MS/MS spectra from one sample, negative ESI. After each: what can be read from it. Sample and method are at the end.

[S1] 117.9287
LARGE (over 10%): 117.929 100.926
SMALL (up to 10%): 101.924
Reads as inorganic or metal-containing ion. This scan alone may not settle the call.

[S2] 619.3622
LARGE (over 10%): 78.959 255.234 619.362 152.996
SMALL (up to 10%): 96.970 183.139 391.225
Tentatively the lipid PA 28:2;O2 (C31H57O10P, [M-H]-).
Peaks:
- 78.959: O3P-
- 96.970: H2O4P-
- 152.996: C3H6O5P-
- 255.234: C16H31O2-
- 619.362: C31H56O10P- (precursor)

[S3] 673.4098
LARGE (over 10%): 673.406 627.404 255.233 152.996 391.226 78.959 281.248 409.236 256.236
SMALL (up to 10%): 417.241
Precursor loses CH2O2 to 627.404. Tentative formulas, best first: C35H62O10P- 0.31.

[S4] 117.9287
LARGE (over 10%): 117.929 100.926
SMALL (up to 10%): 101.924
Reads as inorganic or metal-containing ion. This scan alone may not settle the call.

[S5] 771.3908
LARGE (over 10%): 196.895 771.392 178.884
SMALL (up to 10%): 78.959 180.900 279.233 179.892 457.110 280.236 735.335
Tentative composition C35H64O16P-. Another ion of the same compound would help confirm this. Some main peaks are unassigned, so the spectrum may be mixed.

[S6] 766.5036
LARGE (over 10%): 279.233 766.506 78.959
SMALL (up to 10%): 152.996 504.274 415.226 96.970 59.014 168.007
Tentatively the lipid PS O-36:5 (C42H74NO9P, [M-H]-).
Peaks:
- 78.959: O3P-
- 152.996: C3H6O5P-
- 279.233: C18H31O2-
- 766.506: C42H73NO9P- (precursor)

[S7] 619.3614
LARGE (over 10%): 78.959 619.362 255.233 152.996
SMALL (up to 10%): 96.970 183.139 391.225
Tentatively the lipid PA 28:2;O2 (C31H57O10P, [M-H]-).
Peaks:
- 78.959: O3P-
- 96.970: H2O4P-
- 152.996: C3H6O5P-
- 183.139: C11H19O2-
- 255.233: C16H31O2-
- 619.362: C31H56O10P- (precursor)

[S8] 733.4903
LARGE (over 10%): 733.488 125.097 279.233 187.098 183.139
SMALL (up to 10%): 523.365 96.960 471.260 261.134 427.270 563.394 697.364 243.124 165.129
Tentative composition C42H69O10-.
Peaks:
- 125.097: C8H13O-
- 165.129: C11H17O-
- 183.139: C11H19O2-
- 187.098: C9H15O4-
- 243.124: C12H19O5-
- 261.134: C12H21O6-
- 279.233: C18H31O2-
- 427.270: C23H39O7-
- 471.260: C24H39O9-
- 523.365: C30H51O7-
- 563.394: C33H55O7-
- 733.488: C42H69O10- (precursor)

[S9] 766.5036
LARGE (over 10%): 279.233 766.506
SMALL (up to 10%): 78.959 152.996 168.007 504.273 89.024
C42H73NO9P-; most likely C42H74NO9P as [M-H]-. No structure assigned. Class: Glycerophospholipids.
Peaks:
- 78.959: O3P-
- 279.233: C18H31O2-
- 766.506: C42H73NO9P- (precursor)
Ranked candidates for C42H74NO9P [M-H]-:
- CCCCCC=CCC=CCCCCCCCC(=O)OCC(COP(=O)(O)OCCNC=O)OC(=O)CCCCCCCC=CCC=CCCCCC (in silico) (0.15)
- something else (0.85)

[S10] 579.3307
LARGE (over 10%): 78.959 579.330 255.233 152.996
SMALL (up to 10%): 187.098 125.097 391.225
Likely the lipid PA 25:1;O2 (C28H53O10P, [M-H]-).
Peaks:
- 78.959: O3P-
- 125.097: C8H13O-
- 152.996: C3H6O5P-
- 187.098: C9H15O4-
- 255.233: C16H31O2-
- 579.330: C28H52O10P- (precursor)

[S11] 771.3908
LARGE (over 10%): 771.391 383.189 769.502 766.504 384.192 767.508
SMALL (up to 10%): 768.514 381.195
Tentative composition C35H64O16P-. Another ion of the same compound would help confirm this.

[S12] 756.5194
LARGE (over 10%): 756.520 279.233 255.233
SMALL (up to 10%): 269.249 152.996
C41H75NO9P-; most likely C41H76NO9P as [M-H]-. No structure assigned.
Peaks:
- 152.996: C3H6O5P-
- 255.233: C16H31O2-
- 269.249: C17H33O2-
- 279.233: C18H31O2-
- 756.520: C41H75NO9P- (precursor)
Ranked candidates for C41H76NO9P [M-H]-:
- CCCCCC=CCC=CCCCCCCCC(=O)OC(COC(=O)CCCCCCCCCCCCCCC)COP(=O)(O)OCCNC(C)=O (in silico) (0.05)
- CCCCCCC=CC=CCCCCCCCC(=O)OCC(COP(=O)(O)OCCNC(=O)CCCCCCCCCCCCCCC)OC(C)=O (0.04)
- CCCCCC=CCC=CCCCCCCCC(=O)OCC(COP(=O)(O)OCCNC(C)=O)OC(=O)CCCCCCCCCCCCCCC (in silico) (0.03)
- CCCCCC=CCC=CCCCCCCCC(=O)OC(COC(C)=O)COP(=O)(O)OCCNC(=O)CCCCCCCCCCCCCCC (0.03)
- something else (0.85)

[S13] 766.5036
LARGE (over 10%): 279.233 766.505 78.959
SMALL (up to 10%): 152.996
Tentatively the lipid PS O-36:5 (C42H74NO9P, [M-H]-).
Peaks:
- 78.959: O3P-
- 152.996: C3H6O5P-
- 279.233: C18H31O2-
- 766.505: C42H73NO9P- (precursor)

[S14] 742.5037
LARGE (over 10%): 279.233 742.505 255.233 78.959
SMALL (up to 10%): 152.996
C40H73NO9P-; most likely C40H74NO9P as [M-H]-. No structure assigned. Class: Glycerophospholipids.
Peaks:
- 78.959: O3P-
- 152.996: C3H6O5P-
- 255.233: C16H31O2-
- 279.233: C18H31O2-
- 742.505: C40H73NO9P- (precursor)
Ranked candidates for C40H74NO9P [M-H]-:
- CCCCCC=CCC=CCCCCCCCC(=O)OC(COC(=O)CCCCCCCCCCCCCCC)COP(=O)(O)OCCNC=O (in silico) (0.06)
- CCCCCC=CCC=CCCCCCCCC(=O)OC(COC(=O)CCCCCCCCCCCCCCC)COP(=O)(O)OCC(N)C=O (in silico) (0.03)
- something else (0.91)

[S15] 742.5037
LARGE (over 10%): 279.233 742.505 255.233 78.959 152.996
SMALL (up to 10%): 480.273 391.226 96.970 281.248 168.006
C40H73NO9P-; most likely C40H74NO9P as [M-H]-. No structure assigned. Class: Glycerophospholipids.
Peaks:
- 78.959: O3P-
- 152.996: C3H6O5P-
- 255.233: C16H31O2-
- 279.233: C18H31O2-
- 480.273: C22H43NO8P-
- 742.505: C40H73NO9P- (precursor)
Ranked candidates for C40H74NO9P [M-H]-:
- CCCCCC=CCC=CCCCCCCCC(=O)OC(COC(=O)CCCCCCCCCCCCCCC)COP(=O)(O)OCCNC=O (in silico) (0.16)
- something else (0.84)
